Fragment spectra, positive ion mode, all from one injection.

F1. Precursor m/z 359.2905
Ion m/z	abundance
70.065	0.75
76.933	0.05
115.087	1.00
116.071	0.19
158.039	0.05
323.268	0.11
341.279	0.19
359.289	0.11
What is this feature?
[M+H]+ of C19H38N2O4; probably 3-hydroxytetradecanoyl ornithine, CCCCCCCCCCCC(O)CC(=O)NC(CCCN)C(=O)O or a near isomer. Class: Carboxylic acids and derivatives. Observed at 353 s.
Peak assignments: 359.289 C19H39N2O4+ precursor; 341.279 C19H37N2O3+; 323.268 C19H35N2O2+; 116.071 C5H10NO2+; 115.087 C5H11N2O+; 70.065 C4H8N+
Ranked candidates for C19H38N2O4 [M+H]+: 83% 3-hydroxytetradecanoyl ornithine, CCCCCCCCCCCC(O)CC(=O)NC(CCCN)C(=O)O; 17% something else

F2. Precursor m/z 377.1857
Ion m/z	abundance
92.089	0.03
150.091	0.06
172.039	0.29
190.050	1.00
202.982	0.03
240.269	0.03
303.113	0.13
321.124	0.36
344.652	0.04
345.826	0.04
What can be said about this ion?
Precursor loses C4H8 to 321.124. Tentative formulas, best first: C23H25N2O3+ (75% of fragment height). Top candidate: [M+H]+ of C23H24N2O3. If C23H25N2O3+: fragment formulas: 321.124 C19H17N2O3+, 303.113 C19H15N2O2+, 190.050 C10H8NO3+, 172.039 C10H6NO2+, 150.091 C9H12NO+. Observed at 405 s.

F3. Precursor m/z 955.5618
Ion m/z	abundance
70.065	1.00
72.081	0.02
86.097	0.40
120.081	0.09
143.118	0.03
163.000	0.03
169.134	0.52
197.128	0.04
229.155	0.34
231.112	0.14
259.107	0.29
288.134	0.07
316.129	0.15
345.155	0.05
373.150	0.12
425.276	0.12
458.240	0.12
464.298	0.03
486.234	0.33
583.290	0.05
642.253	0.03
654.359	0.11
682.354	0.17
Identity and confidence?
By mass alone: 169.134 C9H17N2O+, 120.081 C8H10N+, 86.097 C5H12N+, 70.065 C4H8N+. Observed at 325 s.

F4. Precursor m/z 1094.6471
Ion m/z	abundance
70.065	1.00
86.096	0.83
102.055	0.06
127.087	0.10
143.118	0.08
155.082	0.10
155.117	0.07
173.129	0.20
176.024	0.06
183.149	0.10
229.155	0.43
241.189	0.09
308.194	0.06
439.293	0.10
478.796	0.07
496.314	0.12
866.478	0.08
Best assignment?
By mass alone: 173.129 C8H17N2O2+, 143.118 C7H15N2O+, 127.087 C6H11N2O+, 102.055 C4H8NO2+, 86.096 C5H12N+, 70.065 C4H8N+. Observed at 316 s.

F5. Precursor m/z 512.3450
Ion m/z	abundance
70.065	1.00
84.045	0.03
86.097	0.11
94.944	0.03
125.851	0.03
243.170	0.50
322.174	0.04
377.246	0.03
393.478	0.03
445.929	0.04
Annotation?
By mass alone: 86.097 C5H12N+, 70.065 C4H8N+. Observed at 321 s.

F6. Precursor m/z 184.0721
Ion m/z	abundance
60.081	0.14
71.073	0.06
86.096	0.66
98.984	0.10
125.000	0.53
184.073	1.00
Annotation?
By mass alone: 86.096 C5H12N+, 60.081 C3H10N+. Observed at 455 s.

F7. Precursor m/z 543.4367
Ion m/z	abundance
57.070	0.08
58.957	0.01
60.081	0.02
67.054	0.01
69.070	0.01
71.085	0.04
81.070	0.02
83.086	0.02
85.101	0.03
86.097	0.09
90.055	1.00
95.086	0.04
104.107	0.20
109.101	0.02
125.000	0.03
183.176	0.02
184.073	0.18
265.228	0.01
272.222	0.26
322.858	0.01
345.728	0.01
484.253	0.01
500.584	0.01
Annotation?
Tentative formulas, best first: C30H59N2O6+ (87% of fragment height). If C30H59N2O6+: peaks explained: 272.222 C15H30NO3+, 104.107 C5H14NO+, 90.055 C3H8NO2+, 86.097 C5H12N+, 71.085 C5H11+, 57.070 C4H9+. Observed at 439 s.

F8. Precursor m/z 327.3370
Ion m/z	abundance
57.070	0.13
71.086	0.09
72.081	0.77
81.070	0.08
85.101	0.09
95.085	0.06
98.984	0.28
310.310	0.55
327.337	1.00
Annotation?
[M+H]+ of C20H42N2O; a weak lead is palmitoylputrescine, CCCCCCCCCCCCCCCC(=O)NCCCCN or something close to it. Observed at 413 s.
Peak assignments: 327.337 C20H43N2O+ precursor; 310.310 C20H40NO+; 95.085 C7H11+; 85.101 C6H13+; 81.070 C6H9+; 72.081 C4H10N+; 71.086 C5H11+; 57.070 C4H9+
Ranked candidates for C20H42N2O [M+H]+: 49% palmitoylputrescine, CCCCCCCCCCCCCCCC(=O)NCCCCN; 51% something else

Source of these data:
Sample origin: Homo sapiens
Acquired on: Q Exactive
Sample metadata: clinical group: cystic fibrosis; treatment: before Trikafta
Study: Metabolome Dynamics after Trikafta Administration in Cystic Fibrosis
Keywords: Cystic fibrosis, TRIKAFTA
